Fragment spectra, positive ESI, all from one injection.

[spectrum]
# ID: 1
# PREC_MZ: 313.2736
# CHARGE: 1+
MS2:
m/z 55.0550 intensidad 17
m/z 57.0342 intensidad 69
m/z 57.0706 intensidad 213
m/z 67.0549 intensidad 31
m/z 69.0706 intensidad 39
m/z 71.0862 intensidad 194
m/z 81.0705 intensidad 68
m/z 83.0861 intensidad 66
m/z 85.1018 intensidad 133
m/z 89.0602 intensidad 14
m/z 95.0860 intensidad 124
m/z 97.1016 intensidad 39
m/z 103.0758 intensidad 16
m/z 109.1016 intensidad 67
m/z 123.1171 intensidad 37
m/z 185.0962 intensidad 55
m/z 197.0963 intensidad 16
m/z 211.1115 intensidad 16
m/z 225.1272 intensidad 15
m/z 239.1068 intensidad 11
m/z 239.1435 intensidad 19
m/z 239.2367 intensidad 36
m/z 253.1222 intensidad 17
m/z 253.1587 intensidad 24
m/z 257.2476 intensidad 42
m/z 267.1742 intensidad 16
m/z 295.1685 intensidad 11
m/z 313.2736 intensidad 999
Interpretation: Likely the lipid MG 16:0 (C19H38O4, [M+H-H2O]+). (p = 0.83). RT = 11.6 min.
Peak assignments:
- 313.2736 = precursor
- 257.2476 = C16H33O2+ loss of C3H4O
- 239.2367 = C16H31O+ loss of C3H6O2
- 123.1171 = C9H15+
- 109.1016 = C8H13+
- 103.0758 = C5H11O2+
- 97.1016 = C7H13+
- 95.0860 = C7H11+
- 85.1018 = C6H13+
- 83.0861 = C6H11+
- 81.0705 = C6H9+
- 71.0862 = C5H11+
- 69.0706 = C5H9+
- 67.0549 = C5H7+
- 57.0706 = C4H9+
- 57.0342 = C3H5O+
- 55.0550 = C4H7+

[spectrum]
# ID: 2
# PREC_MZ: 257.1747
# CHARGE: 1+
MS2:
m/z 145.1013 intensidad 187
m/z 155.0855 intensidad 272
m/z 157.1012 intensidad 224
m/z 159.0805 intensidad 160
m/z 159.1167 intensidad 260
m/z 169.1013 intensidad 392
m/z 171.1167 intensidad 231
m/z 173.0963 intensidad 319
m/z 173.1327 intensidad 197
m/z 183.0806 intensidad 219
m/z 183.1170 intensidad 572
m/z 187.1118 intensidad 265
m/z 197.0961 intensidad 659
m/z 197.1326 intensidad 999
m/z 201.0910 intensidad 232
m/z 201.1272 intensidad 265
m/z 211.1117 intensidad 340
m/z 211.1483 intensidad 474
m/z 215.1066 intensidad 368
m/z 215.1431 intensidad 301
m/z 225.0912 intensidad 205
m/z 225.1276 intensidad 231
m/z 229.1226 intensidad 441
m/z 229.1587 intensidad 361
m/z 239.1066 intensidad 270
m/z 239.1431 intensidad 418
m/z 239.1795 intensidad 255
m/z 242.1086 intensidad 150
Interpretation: Best ion formula, uncertain: C14H25O4+. This spectrum alone may not be enough to confirm it. RT = 11.5 min

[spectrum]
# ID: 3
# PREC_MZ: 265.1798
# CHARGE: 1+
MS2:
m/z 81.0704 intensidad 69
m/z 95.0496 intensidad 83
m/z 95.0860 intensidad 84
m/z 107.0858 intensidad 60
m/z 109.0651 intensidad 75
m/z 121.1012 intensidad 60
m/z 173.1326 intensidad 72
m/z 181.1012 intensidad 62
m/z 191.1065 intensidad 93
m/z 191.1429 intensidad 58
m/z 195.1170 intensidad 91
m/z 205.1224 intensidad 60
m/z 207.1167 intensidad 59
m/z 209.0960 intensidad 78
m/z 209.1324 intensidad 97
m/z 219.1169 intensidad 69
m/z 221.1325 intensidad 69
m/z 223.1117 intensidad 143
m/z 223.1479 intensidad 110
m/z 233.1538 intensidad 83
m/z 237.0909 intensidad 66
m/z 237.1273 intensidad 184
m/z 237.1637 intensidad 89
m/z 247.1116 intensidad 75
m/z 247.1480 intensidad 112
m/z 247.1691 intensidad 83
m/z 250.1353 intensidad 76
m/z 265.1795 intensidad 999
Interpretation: Best ion formula, uncertain: C16H25O3+. This spectrum alone may not be enough to confirm it. (p = 0.78). RT = 11.5 min.
Peak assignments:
- 265.1795 = precursor
- 247.1691 = C16H23O2+ loss of H2O
- 233.1538 = C15H21O2+ loss of CH4O
- 205.1224 = C13H17O2+ loss of C3H8O
- 195.1170 = C15H15+ loss of CH10O3
- 191.1429 = C13H19O+ loss of C3H6O2
- 191.1065 = C12H15O2+ loss of C4H10O
- 181.1012 = C14H13+ loss of C2H12O3
- 173.1326 = C13H17+ loss of C3H8O3
- 121.1012 = C9H13+
- 109.0651 = C7H9O+
- 107.0858 = C8H11+
- 95.0860 = C7H11+
- 95.0496 = C6H7O+
- 81.0704 = C6H9+

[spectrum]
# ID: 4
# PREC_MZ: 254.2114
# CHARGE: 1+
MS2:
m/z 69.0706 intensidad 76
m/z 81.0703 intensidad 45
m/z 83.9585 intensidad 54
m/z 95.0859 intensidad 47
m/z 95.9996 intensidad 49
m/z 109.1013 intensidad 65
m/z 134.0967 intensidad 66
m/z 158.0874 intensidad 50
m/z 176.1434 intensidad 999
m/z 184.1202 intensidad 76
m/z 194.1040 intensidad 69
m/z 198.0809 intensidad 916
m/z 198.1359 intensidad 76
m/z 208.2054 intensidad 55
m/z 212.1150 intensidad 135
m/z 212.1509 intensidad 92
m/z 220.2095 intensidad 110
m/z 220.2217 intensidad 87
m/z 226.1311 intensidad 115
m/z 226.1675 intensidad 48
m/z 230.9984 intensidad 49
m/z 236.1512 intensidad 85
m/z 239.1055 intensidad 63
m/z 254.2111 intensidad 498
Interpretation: Best ion formula, uncertain: C15H28NO2+. RT = 11.5 min

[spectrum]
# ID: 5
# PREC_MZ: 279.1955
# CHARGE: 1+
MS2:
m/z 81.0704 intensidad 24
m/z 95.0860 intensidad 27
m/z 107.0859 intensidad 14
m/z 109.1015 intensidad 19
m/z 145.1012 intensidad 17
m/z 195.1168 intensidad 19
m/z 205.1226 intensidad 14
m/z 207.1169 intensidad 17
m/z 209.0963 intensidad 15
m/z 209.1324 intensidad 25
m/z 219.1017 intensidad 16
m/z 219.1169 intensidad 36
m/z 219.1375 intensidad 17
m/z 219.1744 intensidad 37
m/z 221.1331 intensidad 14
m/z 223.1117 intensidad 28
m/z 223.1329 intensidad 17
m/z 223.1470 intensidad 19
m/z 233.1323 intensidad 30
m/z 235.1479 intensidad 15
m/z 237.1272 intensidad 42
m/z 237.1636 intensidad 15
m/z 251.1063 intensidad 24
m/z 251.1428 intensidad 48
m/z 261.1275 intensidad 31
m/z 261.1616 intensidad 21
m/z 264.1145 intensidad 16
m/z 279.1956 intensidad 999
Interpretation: Best ion formula, uncertain: C17H27O3+. This spectrum alone may not be enough to confirm it. RT = 11.5 min

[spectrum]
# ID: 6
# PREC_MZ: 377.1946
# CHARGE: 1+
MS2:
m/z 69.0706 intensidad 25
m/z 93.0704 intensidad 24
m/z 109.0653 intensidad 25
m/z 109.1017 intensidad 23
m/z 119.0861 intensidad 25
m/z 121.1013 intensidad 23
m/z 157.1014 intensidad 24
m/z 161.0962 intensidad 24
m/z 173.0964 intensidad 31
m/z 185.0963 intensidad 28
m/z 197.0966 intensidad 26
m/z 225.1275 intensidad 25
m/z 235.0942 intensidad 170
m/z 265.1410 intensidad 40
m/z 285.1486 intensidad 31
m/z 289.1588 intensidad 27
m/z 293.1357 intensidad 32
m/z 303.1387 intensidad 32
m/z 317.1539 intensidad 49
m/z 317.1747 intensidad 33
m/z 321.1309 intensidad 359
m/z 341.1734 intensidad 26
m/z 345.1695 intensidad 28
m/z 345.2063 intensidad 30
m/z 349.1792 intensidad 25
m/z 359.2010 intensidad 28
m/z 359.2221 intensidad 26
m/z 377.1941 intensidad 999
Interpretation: Small ions: 161.0962 C11H13O+, 157.1014 C12H13+, 121.1013 C9H13+, 119.0861 C9H11+, 109.1017 C8H13+, 109.0653 C7H9O+, 93.0704 C7H9+. RT = 11.7 min

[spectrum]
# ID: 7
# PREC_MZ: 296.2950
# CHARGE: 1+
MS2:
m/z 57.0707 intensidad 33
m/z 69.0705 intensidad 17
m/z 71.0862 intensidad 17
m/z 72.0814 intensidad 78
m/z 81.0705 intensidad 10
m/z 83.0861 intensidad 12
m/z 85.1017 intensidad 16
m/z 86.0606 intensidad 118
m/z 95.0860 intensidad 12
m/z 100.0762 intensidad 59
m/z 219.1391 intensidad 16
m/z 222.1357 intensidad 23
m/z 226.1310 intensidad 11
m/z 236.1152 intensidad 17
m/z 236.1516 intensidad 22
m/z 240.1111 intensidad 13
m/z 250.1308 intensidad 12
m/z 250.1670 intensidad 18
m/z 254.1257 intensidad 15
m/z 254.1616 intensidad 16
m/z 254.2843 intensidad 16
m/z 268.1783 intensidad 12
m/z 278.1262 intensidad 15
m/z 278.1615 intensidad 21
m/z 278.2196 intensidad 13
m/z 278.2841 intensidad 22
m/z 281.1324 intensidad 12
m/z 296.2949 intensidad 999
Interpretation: Likely formula C19H37NO ([M+H]+, ion C19H38NO+). (p = 0.85). RT = 11.7 min.
Peak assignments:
- 296.2949 = precursor
- 278.2841 = C19H36N+ loss of H2O
- 254.2843 = C17H36N+ loss of C2H2O
- 100.0762 = C5H10NO+
- 95.0860 = C7H11+
- 86.0606 = C4H8NO+
- 85.1017 = C6H13+
- 83.0861 = C6H11+
- 81.0705 = C6H9+
- 72.0814 = C4H10N+
- 71.0862 = C5H11+
- 69.0705 = C5H9+
- 57.0707 = C4H9+

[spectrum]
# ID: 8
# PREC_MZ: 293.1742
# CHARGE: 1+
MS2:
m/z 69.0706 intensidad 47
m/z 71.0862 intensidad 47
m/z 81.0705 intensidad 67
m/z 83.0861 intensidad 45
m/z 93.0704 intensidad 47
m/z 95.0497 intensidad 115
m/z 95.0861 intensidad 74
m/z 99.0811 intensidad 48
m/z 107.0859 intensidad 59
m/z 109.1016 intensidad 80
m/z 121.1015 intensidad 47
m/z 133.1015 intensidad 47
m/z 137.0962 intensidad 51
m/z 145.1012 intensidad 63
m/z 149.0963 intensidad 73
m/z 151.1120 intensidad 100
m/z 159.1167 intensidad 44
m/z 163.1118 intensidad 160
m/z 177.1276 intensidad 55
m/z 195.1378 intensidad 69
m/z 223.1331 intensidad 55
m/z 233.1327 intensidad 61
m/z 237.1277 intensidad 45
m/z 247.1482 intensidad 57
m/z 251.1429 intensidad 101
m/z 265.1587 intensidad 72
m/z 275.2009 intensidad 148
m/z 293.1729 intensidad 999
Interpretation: Small ions: 163.1118 C11H15O+, 151.1120 C10H15O+, 149.0963 C10H13O+, 145.1012 C11H13+, 137.0962 C9H13O+, 133.1015 C10H13+, 121.1015 C9H13+, 109.1016 C8H13+, 107.0859 C8H11+, 99.0811 C6H11O+, 95.0861 C7H11+, 95.0497 C6H7O+, 93.0704 C7H9+, 83.0861 C6H11+, 81.0705 C6H9+, 71.0862 C5H11+. RT = 11.7 min

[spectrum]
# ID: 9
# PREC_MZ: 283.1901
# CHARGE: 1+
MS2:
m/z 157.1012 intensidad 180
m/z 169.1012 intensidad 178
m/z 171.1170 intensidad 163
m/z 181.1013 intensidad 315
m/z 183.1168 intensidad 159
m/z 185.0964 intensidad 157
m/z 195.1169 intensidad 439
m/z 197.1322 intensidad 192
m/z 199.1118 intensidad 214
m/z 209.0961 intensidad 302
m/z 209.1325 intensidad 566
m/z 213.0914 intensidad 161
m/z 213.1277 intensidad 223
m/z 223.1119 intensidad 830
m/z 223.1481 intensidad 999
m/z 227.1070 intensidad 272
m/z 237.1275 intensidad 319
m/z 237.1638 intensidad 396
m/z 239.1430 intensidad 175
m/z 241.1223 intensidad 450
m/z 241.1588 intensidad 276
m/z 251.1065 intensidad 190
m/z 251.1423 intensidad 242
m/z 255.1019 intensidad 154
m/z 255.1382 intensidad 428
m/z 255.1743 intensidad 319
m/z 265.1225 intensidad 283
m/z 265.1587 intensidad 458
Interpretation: Best ion formula, uncertain: C16H27O4+. This spectrum alone may not be enough to confirm it. RT = 11.6 min

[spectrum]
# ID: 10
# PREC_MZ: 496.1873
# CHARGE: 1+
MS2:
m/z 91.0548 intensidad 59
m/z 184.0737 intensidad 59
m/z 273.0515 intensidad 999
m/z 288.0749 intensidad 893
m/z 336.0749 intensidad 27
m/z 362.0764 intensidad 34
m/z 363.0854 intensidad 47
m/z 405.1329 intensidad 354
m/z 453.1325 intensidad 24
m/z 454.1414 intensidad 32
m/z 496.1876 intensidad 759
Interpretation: Small ions: 91.0548 C7H7+. Ranked ion formulas (unconfirmed): C29H26N3O5+ (score 0.10, explains 90%). RT = 11.7 min

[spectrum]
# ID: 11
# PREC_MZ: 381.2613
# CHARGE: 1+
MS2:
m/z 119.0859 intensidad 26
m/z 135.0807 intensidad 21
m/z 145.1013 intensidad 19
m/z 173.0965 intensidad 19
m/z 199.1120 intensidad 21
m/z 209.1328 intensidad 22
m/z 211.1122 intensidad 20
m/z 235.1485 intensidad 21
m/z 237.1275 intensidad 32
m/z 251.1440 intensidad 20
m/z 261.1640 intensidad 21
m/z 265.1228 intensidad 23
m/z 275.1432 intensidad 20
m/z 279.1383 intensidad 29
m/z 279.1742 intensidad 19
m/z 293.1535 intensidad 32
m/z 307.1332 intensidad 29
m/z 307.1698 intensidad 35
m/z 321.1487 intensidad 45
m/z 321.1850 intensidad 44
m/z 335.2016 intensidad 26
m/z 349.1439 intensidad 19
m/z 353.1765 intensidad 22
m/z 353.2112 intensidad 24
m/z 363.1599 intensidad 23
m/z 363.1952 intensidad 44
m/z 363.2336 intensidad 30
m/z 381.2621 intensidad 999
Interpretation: Best ion formula, uncertain: C20H38NaO5+. Another ion of the same compound would help confirm this. RT = 11.5 min

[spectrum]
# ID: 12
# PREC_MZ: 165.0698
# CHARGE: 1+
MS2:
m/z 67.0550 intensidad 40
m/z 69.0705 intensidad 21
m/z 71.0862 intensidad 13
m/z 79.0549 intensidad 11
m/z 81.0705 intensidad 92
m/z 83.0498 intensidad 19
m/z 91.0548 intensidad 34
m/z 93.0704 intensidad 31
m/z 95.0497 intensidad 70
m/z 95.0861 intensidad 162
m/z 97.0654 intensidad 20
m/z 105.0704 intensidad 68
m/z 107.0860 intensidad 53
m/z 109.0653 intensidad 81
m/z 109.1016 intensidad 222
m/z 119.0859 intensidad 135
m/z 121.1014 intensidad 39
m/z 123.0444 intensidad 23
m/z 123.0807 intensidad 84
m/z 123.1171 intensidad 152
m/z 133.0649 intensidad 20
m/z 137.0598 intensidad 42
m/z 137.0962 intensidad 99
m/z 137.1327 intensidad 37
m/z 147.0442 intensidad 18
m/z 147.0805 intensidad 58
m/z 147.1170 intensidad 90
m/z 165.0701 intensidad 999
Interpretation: Small ions: 91.0548 C7H7+, 71.0862 C5H11+, 69.0705 C5H9+. Possible markers: 91.0548 (benzyl or tropylium). RT = 11.7 min

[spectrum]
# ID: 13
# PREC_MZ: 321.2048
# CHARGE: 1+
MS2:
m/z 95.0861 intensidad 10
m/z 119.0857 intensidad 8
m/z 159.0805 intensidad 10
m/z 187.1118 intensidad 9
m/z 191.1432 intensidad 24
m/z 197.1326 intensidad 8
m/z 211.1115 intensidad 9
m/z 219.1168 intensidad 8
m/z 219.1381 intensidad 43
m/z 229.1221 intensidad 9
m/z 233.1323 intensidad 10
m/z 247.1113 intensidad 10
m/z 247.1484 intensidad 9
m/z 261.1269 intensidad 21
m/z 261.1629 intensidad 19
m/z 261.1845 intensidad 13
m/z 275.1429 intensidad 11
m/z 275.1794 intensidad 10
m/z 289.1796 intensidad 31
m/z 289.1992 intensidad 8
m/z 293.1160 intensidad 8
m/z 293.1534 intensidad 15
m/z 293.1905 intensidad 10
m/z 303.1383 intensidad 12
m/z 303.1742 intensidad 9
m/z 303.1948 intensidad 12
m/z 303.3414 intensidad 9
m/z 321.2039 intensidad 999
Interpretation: Mass differences fit H2O to 303.1948, CH4O to 289.1796, C2H4O2 to 261.1845. Small ions: 159.0805 C11H11O+, 119.0857 C9H11+, 95.0861 C7H11+. RT = 11.7 min

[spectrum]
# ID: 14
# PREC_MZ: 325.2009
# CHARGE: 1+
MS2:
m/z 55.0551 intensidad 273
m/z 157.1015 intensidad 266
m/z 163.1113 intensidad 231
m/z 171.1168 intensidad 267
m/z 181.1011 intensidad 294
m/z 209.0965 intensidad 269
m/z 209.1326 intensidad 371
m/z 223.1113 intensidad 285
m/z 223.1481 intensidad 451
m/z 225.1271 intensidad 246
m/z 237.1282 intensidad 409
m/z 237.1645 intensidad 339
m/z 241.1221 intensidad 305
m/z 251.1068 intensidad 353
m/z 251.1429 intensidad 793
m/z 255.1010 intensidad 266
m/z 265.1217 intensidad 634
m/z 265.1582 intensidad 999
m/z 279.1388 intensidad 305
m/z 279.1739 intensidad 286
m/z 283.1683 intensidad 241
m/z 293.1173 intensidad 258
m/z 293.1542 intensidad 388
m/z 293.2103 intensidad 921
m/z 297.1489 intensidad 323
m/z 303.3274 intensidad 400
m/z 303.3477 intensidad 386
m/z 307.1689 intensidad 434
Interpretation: Best ion formula, uncertain: C18H29O5+. Another ion of the same compound would help confirm this. RT = 11.7 min

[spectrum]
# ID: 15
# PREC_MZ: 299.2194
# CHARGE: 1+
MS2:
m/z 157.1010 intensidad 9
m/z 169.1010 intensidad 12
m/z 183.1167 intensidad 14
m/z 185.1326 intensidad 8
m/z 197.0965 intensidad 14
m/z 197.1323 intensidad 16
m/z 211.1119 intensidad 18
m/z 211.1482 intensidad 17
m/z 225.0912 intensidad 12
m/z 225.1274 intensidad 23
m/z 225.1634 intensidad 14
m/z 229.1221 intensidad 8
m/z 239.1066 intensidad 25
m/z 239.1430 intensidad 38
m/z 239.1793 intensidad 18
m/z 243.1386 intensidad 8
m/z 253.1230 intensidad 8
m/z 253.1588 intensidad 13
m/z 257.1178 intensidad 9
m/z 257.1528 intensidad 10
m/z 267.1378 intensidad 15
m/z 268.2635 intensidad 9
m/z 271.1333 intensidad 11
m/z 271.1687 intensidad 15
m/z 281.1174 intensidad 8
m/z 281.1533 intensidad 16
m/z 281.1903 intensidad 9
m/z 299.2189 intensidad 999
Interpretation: Unknown. RT = 11.5 min

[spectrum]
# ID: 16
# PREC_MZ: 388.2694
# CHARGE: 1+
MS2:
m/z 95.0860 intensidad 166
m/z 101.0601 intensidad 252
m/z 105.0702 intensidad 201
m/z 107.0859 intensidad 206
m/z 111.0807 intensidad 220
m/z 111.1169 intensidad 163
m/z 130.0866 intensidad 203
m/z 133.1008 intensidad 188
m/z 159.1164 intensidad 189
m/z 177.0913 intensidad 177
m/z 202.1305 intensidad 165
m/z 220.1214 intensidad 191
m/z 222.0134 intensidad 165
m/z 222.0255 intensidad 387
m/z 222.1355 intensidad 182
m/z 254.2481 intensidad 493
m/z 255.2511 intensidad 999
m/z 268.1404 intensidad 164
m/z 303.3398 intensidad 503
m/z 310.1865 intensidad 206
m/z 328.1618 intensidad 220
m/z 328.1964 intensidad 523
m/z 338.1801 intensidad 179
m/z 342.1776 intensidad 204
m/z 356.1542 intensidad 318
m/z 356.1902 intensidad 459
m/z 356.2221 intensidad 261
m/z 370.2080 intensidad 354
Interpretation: Small ions: 130.0866 C6H12NO2+, 111.1169 C8H15+, 111.0807 C7H11O+, 107.0859 C8H11+, 105.0702 C8H9+, 101.0601 C5H9O2+, 95.0860 C7H11+. RT = 11.5 min

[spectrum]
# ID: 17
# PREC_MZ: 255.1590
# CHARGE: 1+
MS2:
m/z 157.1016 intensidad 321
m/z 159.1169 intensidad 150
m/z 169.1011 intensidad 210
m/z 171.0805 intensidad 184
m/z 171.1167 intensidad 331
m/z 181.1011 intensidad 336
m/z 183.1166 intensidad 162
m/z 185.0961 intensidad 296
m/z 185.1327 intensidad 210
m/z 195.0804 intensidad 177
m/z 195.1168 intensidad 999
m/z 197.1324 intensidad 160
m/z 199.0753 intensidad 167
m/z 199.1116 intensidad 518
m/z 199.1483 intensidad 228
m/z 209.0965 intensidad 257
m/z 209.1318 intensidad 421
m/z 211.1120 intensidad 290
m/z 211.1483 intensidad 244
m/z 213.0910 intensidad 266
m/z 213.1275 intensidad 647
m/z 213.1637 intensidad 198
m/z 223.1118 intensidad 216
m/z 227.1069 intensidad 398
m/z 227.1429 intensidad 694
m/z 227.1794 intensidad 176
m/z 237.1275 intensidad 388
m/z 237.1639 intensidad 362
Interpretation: Best ion formula, uncertain: C14H23O4+. Another ion of the same compound would help confirm this. RT = 11.6 min

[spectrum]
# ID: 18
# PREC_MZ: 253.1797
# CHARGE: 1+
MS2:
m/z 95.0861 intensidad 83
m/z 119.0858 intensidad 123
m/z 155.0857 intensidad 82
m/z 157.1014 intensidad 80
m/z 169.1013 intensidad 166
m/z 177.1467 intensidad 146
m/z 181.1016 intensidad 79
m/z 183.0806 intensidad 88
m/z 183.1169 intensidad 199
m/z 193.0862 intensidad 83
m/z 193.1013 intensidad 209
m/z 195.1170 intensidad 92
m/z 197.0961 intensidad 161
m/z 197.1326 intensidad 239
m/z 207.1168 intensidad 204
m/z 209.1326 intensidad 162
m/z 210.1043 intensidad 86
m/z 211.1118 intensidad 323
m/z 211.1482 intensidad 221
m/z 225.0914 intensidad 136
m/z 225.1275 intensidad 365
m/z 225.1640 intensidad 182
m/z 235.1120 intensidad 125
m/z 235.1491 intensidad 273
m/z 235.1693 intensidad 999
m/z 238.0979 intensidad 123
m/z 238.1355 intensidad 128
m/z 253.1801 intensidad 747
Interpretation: Composition C15H25O3+; not identified further. RT = 11.7 min

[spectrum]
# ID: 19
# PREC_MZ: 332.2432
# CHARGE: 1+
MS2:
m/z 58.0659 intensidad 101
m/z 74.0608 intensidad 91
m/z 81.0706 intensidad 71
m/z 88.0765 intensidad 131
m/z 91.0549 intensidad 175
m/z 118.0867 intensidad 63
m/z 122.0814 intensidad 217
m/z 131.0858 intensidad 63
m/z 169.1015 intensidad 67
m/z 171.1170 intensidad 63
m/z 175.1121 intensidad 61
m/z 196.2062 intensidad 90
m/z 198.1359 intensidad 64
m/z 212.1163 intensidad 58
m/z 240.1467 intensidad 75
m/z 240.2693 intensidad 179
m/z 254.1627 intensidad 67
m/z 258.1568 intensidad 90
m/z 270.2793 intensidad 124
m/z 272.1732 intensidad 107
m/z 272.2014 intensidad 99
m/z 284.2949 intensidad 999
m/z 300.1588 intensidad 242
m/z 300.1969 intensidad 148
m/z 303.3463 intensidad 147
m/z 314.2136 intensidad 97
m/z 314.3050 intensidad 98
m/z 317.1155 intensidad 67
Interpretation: Best ion formula, uncertain: C17H34NO5+. RT = 11.8 min

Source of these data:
Listed for the study as a whole: Synechococcus, environmental samples
Acquired on: Orbitrap QExactive HF
Preparation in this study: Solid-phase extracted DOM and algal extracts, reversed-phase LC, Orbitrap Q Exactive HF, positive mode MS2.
Material: mixture of algal extract and marine DOM
Project: DOM Interlab-LCMS 2021 - lab15
